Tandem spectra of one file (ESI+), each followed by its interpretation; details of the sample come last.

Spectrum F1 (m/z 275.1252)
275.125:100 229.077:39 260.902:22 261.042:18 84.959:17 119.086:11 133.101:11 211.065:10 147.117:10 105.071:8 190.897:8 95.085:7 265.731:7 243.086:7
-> By mass alone: 147.117 C11H15+, 133.101 C10H13+, 105.071 C8H9+, 95.085 C7H11+. No formula scored well. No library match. Retention time: 575 s. Collision energy 32.

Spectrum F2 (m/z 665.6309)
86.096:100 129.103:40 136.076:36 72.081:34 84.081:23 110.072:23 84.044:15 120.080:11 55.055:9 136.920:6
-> By mass alone: 136.076 C8H10NO+, 129.103 C6H13N2O+, 110.072 C5H8N3+, 86.096 C5H12N+, 84.081 C5H10N+, 84.044 C4H6NO+, 72.081 C4H10N+. Often a marker: 136.076 (tyrosine immonium), 110.072 (histidine immonium), 86.096 (leucine or isoleucine immonium); isomers are possible. No formula scored well. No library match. The spectrum may be mixed. Retention time: 575 s. Collision energy 32.

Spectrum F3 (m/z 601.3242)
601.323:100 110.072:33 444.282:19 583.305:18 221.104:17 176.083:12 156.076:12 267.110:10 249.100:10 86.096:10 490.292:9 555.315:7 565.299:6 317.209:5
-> By mass alone: 110.072 C5H8N3+, 86.096 C5H12N+. Often a marker: 110.072 (histidine immonium), 86.096 (leucine or isoleucine immonium); isomers are possible. No formula scored well. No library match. Retention time: 578 s. Collision energy 32.

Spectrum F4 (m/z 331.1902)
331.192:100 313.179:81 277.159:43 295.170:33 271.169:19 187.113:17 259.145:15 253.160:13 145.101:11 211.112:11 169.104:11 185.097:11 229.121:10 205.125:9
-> Mass differences fit H2O to 313.179, 2 H2O to 295.170, 3 H2O to 277.159, C2H4O2 to 271.169. By mass alone: 145.101 C11H13+. No formula scored well. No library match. Retention time: 579 s. Collision energy 32.

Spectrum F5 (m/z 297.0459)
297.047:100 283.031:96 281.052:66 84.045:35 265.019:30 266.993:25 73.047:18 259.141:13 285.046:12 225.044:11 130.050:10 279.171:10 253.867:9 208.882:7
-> Mass differences fit CH4O to 265.019. By mass alone: 84.045 C4H6NO+. Often a marker: 84.045 (glutamate or glutamine fragment); isomers are possible. No formula scored well. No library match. The spectrum may be mixed. Retention time: 581 s. Collision energy 32.

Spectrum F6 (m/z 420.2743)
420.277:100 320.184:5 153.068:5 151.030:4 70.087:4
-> Ion formula C24H38NO5+; adduct and structure open. A better scan would help confirm this. Retention time: 583 s. Collision energy 32.

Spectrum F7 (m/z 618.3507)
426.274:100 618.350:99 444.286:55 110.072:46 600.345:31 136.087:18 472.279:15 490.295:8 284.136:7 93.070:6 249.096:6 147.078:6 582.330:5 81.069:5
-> By mass alone: 136.087 C7H10N3+, 110.072 C5H8N3+, 93.070 C7H9+. Often a marker: 110.072 (histidine immonium); isomers are possible. No formula scored well. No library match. Retention time: 585 s. Collision energy 32.

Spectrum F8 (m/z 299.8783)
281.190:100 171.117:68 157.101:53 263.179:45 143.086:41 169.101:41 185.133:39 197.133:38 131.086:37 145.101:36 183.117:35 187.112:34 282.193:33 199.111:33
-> No formula scored well. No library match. The spectrum may be mixed. Retention time: 586 s. Collision energy 32.

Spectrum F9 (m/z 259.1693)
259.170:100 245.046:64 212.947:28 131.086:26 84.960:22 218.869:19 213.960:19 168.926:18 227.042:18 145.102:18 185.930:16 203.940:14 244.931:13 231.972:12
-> Ion formula C17H23O2+; adduct and structure open. A better scan would help confirm this. Some main peaks are unassigned, so the spectrum may be mixed. Retention time: 587 s. Collision energy 32.

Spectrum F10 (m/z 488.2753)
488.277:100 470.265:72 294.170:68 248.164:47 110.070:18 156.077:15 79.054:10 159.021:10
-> Mass differences fit H2O to 470.265. Candidate ion formulas, none certain: C26H38N3O6+ (score 0.76, explains 80%). The first would be C26H37N3O6 as [M+H]+. Assuming C26H38N3O6+: fragment formulas: 470.265 C26H36N3O5+, 294.170 C16H24NO4+, 248.164 C15H22NO2+, 156.077 C6H10N3O2+, 110.070 C5H8N3+, 79.054 C6H7+. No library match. Retention time: 589 s. Collision energy 32.

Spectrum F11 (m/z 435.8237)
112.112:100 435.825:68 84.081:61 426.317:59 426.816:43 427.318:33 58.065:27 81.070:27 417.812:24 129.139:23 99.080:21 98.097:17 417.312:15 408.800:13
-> By mass alone: 129.139 C7H17N2+, 112.112 C7H14N+, 99.080 C6H11O+, 98.097 C6H12N+, 84.081 C5H10N+, 81.070 C6H9+, 58.065 C3H8N+. Often a marker: 84.081 (lysine or pipecolate immonium); isomers are possible. No formula scored well. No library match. The spectrum may be mixed. Retention time: 590 s. Collision energy 32.

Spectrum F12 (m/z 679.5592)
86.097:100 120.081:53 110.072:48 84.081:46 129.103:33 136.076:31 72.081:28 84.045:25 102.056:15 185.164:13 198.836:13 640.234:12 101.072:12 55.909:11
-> By mass alone: 136.076 C8H10NO+, 120.081 C8H10N+, 110.072 C5H8N3+, 86.097 C5H12N+, 84.081 C5H10N+, 84.045 C4H6NO+, 72.081 C4H10N+. Often a marker: 136.076 (tyrosine immonium), 120.081 (phenylalanine immonium), 110.072 (histidine immonium); isomers are possible. No formula scored well. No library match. The spectrum may be mixed. Retention time: 590 s. Collision energy 32.

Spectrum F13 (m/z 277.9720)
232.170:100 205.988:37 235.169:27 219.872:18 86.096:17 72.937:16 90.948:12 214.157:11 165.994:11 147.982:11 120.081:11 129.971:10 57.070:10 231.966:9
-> Likely inorganic or metal-containing ion. A better scan would help confirm this. Estimated probability 0.78. Retention time: 592 s. Collision energy 32.

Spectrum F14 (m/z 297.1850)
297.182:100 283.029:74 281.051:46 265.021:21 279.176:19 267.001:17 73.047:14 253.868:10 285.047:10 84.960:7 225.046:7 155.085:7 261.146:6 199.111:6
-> By mass alone: 155.085 C12H11+. No formula scored well. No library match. The spectrum may be mixed. Retention time: 594 s. Collision energy 32.

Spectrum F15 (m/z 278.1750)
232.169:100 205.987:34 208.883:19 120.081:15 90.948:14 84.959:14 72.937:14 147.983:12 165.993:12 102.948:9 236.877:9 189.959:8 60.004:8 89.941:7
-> Ion C16H24NO3+, likely [M+H]+ of C16H23NO3; structure open. Retention time: 594 s. Collision energy 32.

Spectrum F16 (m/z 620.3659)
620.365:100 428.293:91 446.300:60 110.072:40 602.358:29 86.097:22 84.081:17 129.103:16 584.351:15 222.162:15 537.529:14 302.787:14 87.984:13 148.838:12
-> By mass alone: 129.103 C6H13N2O+, 110.072 C5H8N3+, 84.081 C5H10N+. Often a marker: 110.072 (histidine immonium), 84.081 (lysine or pipecolate immonium); isomers are possible. Candidate ion formulas, none certain: C29H55N3O9P+ (score 0.25, explains 66%). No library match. Retention time: 595 s. Collision energy 32.

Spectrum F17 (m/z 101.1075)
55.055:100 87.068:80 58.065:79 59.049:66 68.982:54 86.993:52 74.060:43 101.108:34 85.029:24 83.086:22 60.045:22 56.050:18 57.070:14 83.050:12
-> Ion formula C5H13N2+; adduct and structure open. This ion alone may not settle the call. Some main peaks are unassigned, so the spectrum may be mixed. The spectrum may be mixed. Retention time: 595 s. Collision energy 32.

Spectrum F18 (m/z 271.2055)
271.207:100[C19H27O+ precursor] 253.197:13 159.117:12[C12H15+] 131.086:10[C10H11+] 213.164:10[C16H21+] 145.101:10[C11H13+] 171.116:7[C13H15+] 173.133:7[C13H17+] 201.128:6[C14H17O+] 197.132:6[C15H17+] 157.102:6[C12H13+] 183.117:5[C14H15+] 117.070:5[C9H9+] 81.070:4[C6H9+]
-> Ion formula C19H27O+; adduct and structure open. Class: Steroids and steroid derivatives. Estimated probability 1.00. Retention time: 598 s. Collision energy 32.

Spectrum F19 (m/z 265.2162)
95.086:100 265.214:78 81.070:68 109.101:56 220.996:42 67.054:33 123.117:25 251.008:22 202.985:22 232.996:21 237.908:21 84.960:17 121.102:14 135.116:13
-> Candidate ion formulas, none certain: C17H29O2+ (score 0.57, explains 49%). Assuming C17H29O2+: assigned ions: 123.117 C9H15+, 121.102 C9H13+, 109.101 C8H13+, 95.086 C7H11+, 81.070 C6H9+, 67.054 C5H7+. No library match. Retention time: 598 s. Collision energy 32.

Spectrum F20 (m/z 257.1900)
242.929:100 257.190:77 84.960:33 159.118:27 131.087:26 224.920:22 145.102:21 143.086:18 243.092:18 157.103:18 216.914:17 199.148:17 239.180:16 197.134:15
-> Ion formula C18H25O+; adduct and structure open. This ion alone may not settle the call. The spectrum may be mixed. Retention time: 599 s. Collision energy 32.

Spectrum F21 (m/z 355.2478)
301.215:100 319.228:46[C20H31O3+] 145.101:30[C11H13+] 261.186:29[C17H25O2+] 283.205:26 131.086:21[C10H11+] 81.070:21[C6H9+] 95.085:20[C7H11+] 159.117:19[C12H15+] 85.065:16[C5H9O+] 105.070:16[C8H9+] 275.202:16 185.131:15 111.081:15[C7H11O+]
-> Ion formula C20H35O5+; adduct and structure open. Estimated probability 1.00. Retention time: 601 s. Collision energy 32.
Chance of each structure for C20H34O5 [M+H]+: CC1CCC2(CO)C(C(=O)O)=CCCC2C1(C)CCC(CO)CCO (0.06); dinoprost, CCCCCC(O)C=CC1C(O)CC(O)C1CC=CCCCC(=O)O (0.05); none of these (0.89)

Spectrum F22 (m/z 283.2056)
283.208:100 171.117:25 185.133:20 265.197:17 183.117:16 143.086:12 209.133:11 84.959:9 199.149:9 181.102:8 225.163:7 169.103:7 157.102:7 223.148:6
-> By mass alone: 171.117 C13H15+, 157.102 C12H13+, 143.086 C11H11+. No formula scored well. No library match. Retention time: 601 s. Collision energy 32.

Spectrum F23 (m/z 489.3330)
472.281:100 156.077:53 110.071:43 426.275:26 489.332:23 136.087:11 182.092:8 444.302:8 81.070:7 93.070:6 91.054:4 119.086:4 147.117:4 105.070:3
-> By mass alone: 156.077 C6H10N3O2+, 136.087 C7H10N3+, 110.071 C5H8N3+, 93.070 C7H9+, 81.070 C6H9+. Often a marker: 110.071 (histidine immonium); isomers are possible. No formula scored well. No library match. Retention time: 602 s. Collision energy 32.

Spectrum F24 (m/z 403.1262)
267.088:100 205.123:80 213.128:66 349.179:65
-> Best ion formula, uncertain: C21H20N2NaO5+. Retention time: 606 s. Collision energy 32.

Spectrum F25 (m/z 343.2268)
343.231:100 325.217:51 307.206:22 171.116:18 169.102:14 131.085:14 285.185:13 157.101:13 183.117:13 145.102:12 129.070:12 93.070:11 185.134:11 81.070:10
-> Mass differences fit H2O to 325.217, 2 H2O to 307.206. By mass alone: 169.102 C13H13+, 157.101 C12H13+, 145.102 C11H13+, 129.070 C10H9+, 93.070 C7H9+, 81.070 C6H9+. No formula scored well. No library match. Retention time: 607 s. Collision energy 32.

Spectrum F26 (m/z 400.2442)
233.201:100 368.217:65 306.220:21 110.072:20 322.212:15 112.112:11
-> Mass differences fit CH4O to 368.217. By mass alone: 112.112 C7H14N+, 110.072 C5H8N3+. Often a marker: 110.072 (histidine immonium); isomers are possible. No formula scored well. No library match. Retention time: 610 s. Collision energy 32.

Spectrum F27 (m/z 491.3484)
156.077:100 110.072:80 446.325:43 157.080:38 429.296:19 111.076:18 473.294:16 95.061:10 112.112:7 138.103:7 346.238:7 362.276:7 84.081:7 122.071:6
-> By mass alone: 156.077 C6H10N3O2+, 138.103 C7H12N3+, 122.071 C6H8N3+, 112.112 C7H14N+, 110.072 C5H8N3+, 95.061 C5H7N2+, 84.081 C5H10N+. Often a marker: 110.072 (histidine immonium); isomers are possible. No formula scored well. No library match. Retention time: 613 s. Collision energy 32.

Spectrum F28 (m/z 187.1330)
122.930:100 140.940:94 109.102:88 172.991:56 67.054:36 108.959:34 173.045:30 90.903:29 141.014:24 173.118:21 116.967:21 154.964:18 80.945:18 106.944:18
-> Ion C10H19O3+, likely [M+H]+ of C10H18O3; structure open. Some main peaks are unassigned, so the spectrum may be mixed. The spectrum may be mixed. Retention time: 613 s. Collision energy 32.

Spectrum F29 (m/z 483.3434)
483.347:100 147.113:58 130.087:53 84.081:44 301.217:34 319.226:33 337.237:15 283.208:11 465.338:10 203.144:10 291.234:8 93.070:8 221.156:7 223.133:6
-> By mass alone: 147.113 C6H15N2O2+, 130.087 C6H12NO2+, 93.070 C7H9+, 84.081 C5H10N+. Often a marker: 84.081 (lysine or pipecolate immonium); isomers are possible. No formula scored well. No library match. Retention time: 614 s. Collision energy 32.

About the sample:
Species: Homo sapiens
Instrument: Thermo Q Exactive HF-X Orbitrap
Material: seminal plasma
Birth outcome: Not-live birth
Clinical group: low semen quality
Run details: seminal quality: LSQ; chromatography: Reversed phase; Acquity UPLC HSS T3 C18 (100 x 2.1mm, 1.8um)
Data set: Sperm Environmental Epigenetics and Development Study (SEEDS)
